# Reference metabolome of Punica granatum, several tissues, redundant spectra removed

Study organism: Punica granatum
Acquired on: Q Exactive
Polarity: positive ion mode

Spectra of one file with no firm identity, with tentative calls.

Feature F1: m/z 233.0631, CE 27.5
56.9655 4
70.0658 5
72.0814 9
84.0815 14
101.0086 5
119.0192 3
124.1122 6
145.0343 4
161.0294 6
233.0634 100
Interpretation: Not annotated.

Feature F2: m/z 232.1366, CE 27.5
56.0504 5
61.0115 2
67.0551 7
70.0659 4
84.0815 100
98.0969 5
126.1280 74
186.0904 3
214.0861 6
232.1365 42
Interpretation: Ion C11H22NO2S+, likely [M+H]+ of C11H21NO2S; structure open. Confidence 0.81.
Fragment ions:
- 232.1365 C11H22NO2S+ (precursor)
- 126.1280 C8H16N+ (loss of C3H6O2S)
- 98.0969 C6H12N+ (loss of C5H10O2S)
- 84.0815 C5H10N+ (loss of C6H12O2S)
- 67.0551 C5H7+ (loss of C6H15NO2S)
- 56.0504 C3H6N+ (loss of C8H16O2S)

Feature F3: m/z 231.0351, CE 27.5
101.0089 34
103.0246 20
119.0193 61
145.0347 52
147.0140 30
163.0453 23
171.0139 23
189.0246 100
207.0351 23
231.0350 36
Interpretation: Neutral losses: C2H2O to 189.0246, C2H4O2 to 171.0139, C3H2O3 to 145.0347.

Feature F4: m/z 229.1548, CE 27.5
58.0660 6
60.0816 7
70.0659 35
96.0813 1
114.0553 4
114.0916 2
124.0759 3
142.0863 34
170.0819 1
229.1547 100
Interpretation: [M]+ of C11H21N2O3; best candidate, uncertain: Tmap, CC(C(=O)N1CCCC1C(=O)[O-])[N+](C)(C)C. Confidence 0.70.
Possible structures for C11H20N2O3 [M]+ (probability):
- Tmap, CC(C(=O)N1CCCC1C(=O)[O-])[N+](C)(C)C, p=70%
- other, p=30%
Fragment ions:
- 229.1547 C11H21N2O3+ (precursor)
- 142.0863 C7H12NO2+ (loss of C4H9NO)
- 124.0759 C7H10NO+ (loss of C4H11NO2)
- 114.0916 C6H12NO+ (loss of C5H9NO2)
- 114.0553 C5H8NO2+ (loss of C6H13NO)
- 70.0659 C4H8N+ (loss of C7H13NO3)
- 60.0816 C3H10N+ (loss of C8H11NO3)
- 58.0660 C3H8N+ (loss of C8H13NO3)

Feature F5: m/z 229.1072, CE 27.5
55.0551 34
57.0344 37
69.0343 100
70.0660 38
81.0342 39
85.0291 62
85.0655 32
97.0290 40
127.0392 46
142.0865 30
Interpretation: By mass alone: 127.0392 C6H7O3+, 97.0290 C5H5O2+.

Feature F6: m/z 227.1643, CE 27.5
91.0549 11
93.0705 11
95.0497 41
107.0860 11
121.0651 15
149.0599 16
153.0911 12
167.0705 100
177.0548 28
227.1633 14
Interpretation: Tentative composition C13H23O3+. This spectrum alone may not be enough to confirm it. Much of the strong signal is not assigned to this ion.

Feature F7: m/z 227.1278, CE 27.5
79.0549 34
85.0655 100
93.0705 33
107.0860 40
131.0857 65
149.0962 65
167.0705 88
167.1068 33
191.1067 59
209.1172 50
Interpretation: [M+H]+ of C12H18O4, probably 12-hydroxyjasmonic acid, O=C(O)CC1CCC(=O)C1CC=CCCO. Likely class: Fatty Acyls. Confidence 0.86.
Possible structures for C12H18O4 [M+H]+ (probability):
- 12-hydroxyjasmonic acid, O=C(O)CC1CCC(=O)C1CC=CCCO, p=86%
- 5-[2-(5-acetyloxolan-2-yl)ethyl]oxolan-2-one, CC(=O)C1CCC(CCC2CCC(=O)O2)O1, p=3%
- other, p=11%
Fragment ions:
- 209.1172 C12H17O3+ (loss of H2O)
- 191.1067 C12H15O2+ (loss of 2 H2O)
- 167.1068 C10H15O2+ from *C1CCC(=O)C1CC=CCCO
- 167.0705 C9H11O3+ (loss of C3H8O)
- 149.0962 C10H13O+ (loss of C2H6O3)
- 131.0857 C10H11+ (loss of C2H8O4)
- 107.0860 C8H11+ (loss of C4H8O4)
- 93.0705 C7H9+ (loss of C5H10O4)
- 85.0655 C5H9O+ from *CC=CCCO
- 79.0549 C6H7+ (loss of C6H12O4)

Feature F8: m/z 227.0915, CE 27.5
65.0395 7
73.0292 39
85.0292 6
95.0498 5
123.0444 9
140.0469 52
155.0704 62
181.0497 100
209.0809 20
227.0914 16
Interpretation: [M+H]+ of C11H14O5; best candidate, uncertain: COc1cc(C(=O)CCO)cc(OC)c1O. Confidence 0.67.
Possible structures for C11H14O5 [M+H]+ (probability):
- COc1cc(C(=O)CCO)cc(OC)c1O, p=67%
- other, p=33%
Fragment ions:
- 227.0914 C11H15O5+ (precursor)
- 209.0809 C11H13O4+ (loss of H2O)
- 181.0497 C9H9O4+ (loss of C2H6O)
- 155.0704 C8H11O3+ (loss of C3H4O2)
- 140.0469 C7H8O3+•
- 123.0444 C7H7O2+ (loss of C4H8O3)
- 95.0498 C6H7O+ (loss of C5H8O4)
- 85.0292 C4H5O2+ (loss of C7H10O3)
- 73.0292 C3H5O2+ (loss of C8H10O3)
- 65.0395 C5H5+ (loss of C6H10O5)

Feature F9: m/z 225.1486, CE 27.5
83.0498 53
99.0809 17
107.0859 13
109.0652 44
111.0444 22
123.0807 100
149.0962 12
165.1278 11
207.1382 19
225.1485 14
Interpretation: Ion C13H21O3+, likely [M+H]+ of C13H20O3; structure open. Confidence 0.82.
Fragment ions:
- 225.1485 C13H21O3+ (precursor)
- 207.1382 C13H19O2+ (loss of H2O)
- 165.1278 C11H17O+ (loss of C2H4O2)
- 149.0962 C10H13O+ (loss of C3H8O2)
- 123.0807 C8H11O+ (loss of C5H10O2)
- 111.0444 C6H7O2+ (loss of C7H14O)
- 109.0652 C7H9O+ (loss of C6H12O2)
- 107.0859 C8H11+ (loss of C5H10O3)
- 99.0809 C6H11O+ (loss of C7H10O2)
- 83.0498 C5H7O+ (loss of C8H14O2)

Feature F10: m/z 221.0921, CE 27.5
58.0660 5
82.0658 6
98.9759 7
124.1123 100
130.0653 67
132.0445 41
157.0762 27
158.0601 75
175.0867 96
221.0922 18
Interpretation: Ion formula C11H13N2O3+; adduct and structure open. Confidence 1.00.
Fragment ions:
- 221.0922 C11H13N2O3+ (precursor)
- 175.0867 C10H11N2O+ (loss of CH2O2)
- 158.0601 C10H8NO+ (loss of CH5NO2)
- 157.0762 C10H9N2+ (loss of CH2O2 + H2O)
- 132.0445 C8H6NO+ (loss of C3H7NO2)
- 130.0653 C9H8N+ (loss of C2H5NO3)
- 82.0658 C5H8N+ (loss of C6H5NO3)
- 58.0660 C3H8N+ (loss of C8H5NO3)

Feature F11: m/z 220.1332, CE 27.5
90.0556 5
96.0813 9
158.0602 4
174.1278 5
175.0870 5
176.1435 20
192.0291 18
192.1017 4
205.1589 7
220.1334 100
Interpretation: Ion C13H18NO2+, likely [M+H]+ of C13H17NO2; structure open. Confidence 0.84.
Fragment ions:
- 220.1334 C13H18NO2+ (precursor)
- 192.1017 C11H14NO2+ (loss of C2H4)
- 176.1435 C12H18N+ (loss of CO2)
- 174.1278 C12H16N+ (loss of CH2O2)
- 158.0602 C10H8NO+ (loss of C3H10O)
- 96.0813 C6H10N+ (loss of C7H8O2)
- 90.0556 C3H8NO2+ (loss of C10H10)

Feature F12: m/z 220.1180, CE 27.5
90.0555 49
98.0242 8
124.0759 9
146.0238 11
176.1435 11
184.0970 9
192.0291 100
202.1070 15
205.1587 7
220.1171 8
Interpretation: Ion C9H18NO5+, likely [M+H]+ of C9H17NO5; structure open.

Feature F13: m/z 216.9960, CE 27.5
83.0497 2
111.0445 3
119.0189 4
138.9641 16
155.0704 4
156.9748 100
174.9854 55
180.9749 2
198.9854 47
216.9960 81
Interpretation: Candidate ion formulas, none certain: C5H6NaO8+ 0.59. If right, neutral C5H6O8, [M+Na]+. If C5H6NaO8+: assigned ions: 198.9854 C5H4NaO7+, 174.9854 C3H4NaO7+, 156.9748 C3H2NaO6+, 138.9641 C3NaO5+. Neutral losses: H2O to 198.9854, C2H2O to 174.9854, C2H4O2 to 156.9748.

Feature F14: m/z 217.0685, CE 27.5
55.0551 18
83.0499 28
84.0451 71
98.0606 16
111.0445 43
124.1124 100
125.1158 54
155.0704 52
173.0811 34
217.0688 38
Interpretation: Tentative composition C7H14NaO6+. This spectrum alone may not be enough to confirm it. Much of the strong signal is not assigned to this ion.

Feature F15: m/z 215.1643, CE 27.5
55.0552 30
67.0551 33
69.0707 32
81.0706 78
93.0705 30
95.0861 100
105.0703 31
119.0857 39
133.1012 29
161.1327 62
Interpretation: Ion C12H23O3+, likely [M+H]+ of C12H22O3; structure open. Confidence 0.84.
Fragment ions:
- 161.1327 C12H17+ (loss of 3 H2O)
- 133.1012 C10H13+ (loss of C2H10O3)
- 119.0857 C9H11+ (loss of C3H12O3)
- 105.0703 C8H9+ (loss of C4H14O3)
- 95.0861 C7H11+ (loss of C5H12O3)
- 93.0705 C7H9+ (loss of C5H14O3)
- 81.0706 C6H9+ (loss of C6H14O3)
- 69.0707 C5H9+ (loss of C7H14O3)
- 67.0551 C5H7+ (loss of C7H16O3)
- 55.0552 C4H7+ (loss of C8H16O3)
